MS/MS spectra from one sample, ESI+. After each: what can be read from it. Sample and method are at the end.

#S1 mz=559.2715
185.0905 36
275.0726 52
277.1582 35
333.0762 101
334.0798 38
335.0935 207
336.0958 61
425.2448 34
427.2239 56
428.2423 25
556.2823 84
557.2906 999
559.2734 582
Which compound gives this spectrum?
Composition C25H44NaO12+; not identified further. A better scan would help confirm this. tR 302 s.

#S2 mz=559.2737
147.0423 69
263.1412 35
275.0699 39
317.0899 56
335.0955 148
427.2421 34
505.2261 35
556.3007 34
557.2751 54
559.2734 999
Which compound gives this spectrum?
C25H44NaO12+; most likely C25H44O12 as [M+Na]+. No structure assigned. A better scan would help confirm this. tR 305 s.

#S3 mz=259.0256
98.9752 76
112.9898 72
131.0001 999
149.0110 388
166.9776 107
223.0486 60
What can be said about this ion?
Reads as metal adduct ion. tR 331 s.

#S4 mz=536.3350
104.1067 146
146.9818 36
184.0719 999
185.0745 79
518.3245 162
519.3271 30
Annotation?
Tentatively the lipid LPC 18:2;O (C26H50NO8P, [M+H]+). tR 356 s.
Annotated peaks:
  104.1067 = C5H14NO+
  184.0719 = C5H15NO4P+
  518.3245 = C26H49NO7P+ loss of H2O

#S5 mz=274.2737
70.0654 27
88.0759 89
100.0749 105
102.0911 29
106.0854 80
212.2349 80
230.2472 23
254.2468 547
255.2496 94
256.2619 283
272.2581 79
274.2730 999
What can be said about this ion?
Composition C16H36NO2+; not identified further. tR 360 s.

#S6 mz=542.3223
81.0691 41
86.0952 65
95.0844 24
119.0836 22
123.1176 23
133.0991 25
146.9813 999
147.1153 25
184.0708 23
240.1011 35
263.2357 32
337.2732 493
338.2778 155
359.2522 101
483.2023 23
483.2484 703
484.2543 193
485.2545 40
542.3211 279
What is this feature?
C26H50NNaO7P+; most likely C26H50NO7P as [M+Na]+. No structure assigned. Class: Glycerophospholipids. tR 408 s.
Annotated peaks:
  81.0691 = C6H9+
  86.0952 = C5H12N+
  146.9813 = C2H5NaO4P+
  359.2522 = C21H36NaO3+
  483.2484 = C23H41NaO7P+ loss of C3H9N
  542.3211 = precursor

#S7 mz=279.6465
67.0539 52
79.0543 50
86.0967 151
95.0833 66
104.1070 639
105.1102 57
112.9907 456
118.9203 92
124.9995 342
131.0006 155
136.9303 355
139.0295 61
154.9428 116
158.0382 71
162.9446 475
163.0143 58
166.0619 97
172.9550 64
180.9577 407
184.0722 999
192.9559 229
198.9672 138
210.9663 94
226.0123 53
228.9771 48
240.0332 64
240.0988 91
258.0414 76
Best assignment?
Small ions: 79.0543 C6H7+. tR 415 s.

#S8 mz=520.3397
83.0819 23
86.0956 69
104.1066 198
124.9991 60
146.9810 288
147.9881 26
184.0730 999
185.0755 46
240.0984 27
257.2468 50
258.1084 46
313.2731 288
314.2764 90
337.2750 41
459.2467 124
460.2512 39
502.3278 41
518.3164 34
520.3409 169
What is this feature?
Tentatively the lipid LPC 18:2 (C26H50NO7P, [M+H]+). tR 420 s.
Annotated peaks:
  86.0956 = C5H12N+
  104.1066 = C5H14NO+
  124.9991 = C2H6O4P+
  184.0730 = C5H15NO4P+
  257.2468 = C16H33O2+
  258.1084 = C8H21NO6P+
  313.2731 = C19H37O3+
  502.3278 = C26H49NO6P+ loss of H2O
  520.3409 = precursor

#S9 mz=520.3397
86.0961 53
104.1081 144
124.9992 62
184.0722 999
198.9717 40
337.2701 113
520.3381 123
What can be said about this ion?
Likely the lipid LPC 18:2 (C26H50NO7P, [M+H]+). tR 422 s.
Annotated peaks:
  86.0961 = C5H12N+
  104.1081 = C5H14NO+
  124.9992 = C2H6O4P+
  184.0722 = C5H15NO4P+
  337.2701 = C21H37O3+
  520.3381 = precursor

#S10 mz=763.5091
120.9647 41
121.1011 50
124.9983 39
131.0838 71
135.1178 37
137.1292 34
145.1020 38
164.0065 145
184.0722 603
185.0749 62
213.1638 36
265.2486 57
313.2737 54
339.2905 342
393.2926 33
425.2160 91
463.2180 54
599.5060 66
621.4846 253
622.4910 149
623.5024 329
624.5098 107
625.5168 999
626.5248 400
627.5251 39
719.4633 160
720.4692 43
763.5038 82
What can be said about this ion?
Precursor loses C2H8NO4P to 622.4910. Small ions: 121.1011 C9H13+. tR 488 s.

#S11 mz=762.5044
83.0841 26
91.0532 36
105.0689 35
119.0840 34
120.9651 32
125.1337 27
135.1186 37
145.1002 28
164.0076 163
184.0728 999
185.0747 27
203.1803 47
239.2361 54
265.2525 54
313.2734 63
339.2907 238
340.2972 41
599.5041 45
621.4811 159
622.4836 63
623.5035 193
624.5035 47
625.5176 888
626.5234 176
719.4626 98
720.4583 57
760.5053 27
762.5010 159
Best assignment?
Best ion formula, uncertain: C41H74NNaO8P+. A better scan would help confirm this. tR 501 s.
Annotated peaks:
  164.0076 = C2H8NNaO4P+
  203.1803 = C15H23+
  239.2361 = C16H31O+
  265.2525 = C18H33O+
  313.2734 = C19H37O3+
  621.4811 = C39H66NaO4+
  625.5176 = C39H70NaO4+
  719.4626 = C39H69NaO8P+ loss of C2H5N
  720.4583 = C38H68NNaO8P+ loss of C3H6
  762.5010 = precursor

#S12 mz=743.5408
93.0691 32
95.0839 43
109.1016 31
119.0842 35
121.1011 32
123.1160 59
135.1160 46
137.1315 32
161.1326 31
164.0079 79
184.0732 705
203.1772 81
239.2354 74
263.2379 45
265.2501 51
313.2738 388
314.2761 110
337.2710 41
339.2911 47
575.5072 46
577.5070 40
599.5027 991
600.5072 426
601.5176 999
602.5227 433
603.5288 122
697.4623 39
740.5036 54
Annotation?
Best ion formula, uncertain: C41H77NO8P+. What was isolated is the M+1 isotope of that ion. tR 530 s.

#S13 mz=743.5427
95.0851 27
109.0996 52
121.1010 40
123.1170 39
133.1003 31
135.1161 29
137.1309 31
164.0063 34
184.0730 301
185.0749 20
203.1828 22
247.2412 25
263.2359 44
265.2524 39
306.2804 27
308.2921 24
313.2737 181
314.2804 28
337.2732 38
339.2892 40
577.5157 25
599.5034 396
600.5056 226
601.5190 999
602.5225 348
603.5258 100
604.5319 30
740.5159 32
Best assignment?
Best ion formula, uncertain: C41H77NO8P+. Class: Glycerophospholipids. What was isolated is the M+1 isotope of that ion. tR 533 s.

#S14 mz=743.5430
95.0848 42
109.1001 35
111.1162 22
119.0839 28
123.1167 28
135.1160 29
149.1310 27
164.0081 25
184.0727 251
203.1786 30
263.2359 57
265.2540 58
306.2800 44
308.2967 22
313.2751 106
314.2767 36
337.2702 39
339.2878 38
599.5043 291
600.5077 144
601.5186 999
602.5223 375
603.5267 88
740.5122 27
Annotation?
Best ion formula, uncertain: C41H77NO8P+. What was isolated is the M+1 isotope of that ion. tR 535 s.

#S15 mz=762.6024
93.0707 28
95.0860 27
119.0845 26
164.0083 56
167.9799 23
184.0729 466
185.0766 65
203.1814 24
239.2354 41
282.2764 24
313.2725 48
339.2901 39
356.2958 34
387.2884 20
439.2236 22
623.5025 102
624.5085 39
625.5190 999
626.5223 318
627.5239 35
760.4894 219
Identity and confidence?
Best ion formula, uncertain: C42H85NO8P+. tR 537 s.
Annotated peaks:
  184.0729 = C5H15NO4P+
  239.2354 = C16H31O+
  313.2725 = C19H37O3+
  623.5025 = C34H72O7P+

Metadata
Source given for the study: food metagenome
Mass spectrometer: maXis
Preparation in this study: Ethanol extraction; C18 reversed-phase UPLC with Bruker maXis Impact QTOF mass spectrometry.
Extract: ethanol
Method: C18 RP-UPLC, Bruker maXis Impact QTOF
Material: food
Dataset: ONR - Human Diet - QTOF
Keywords: food
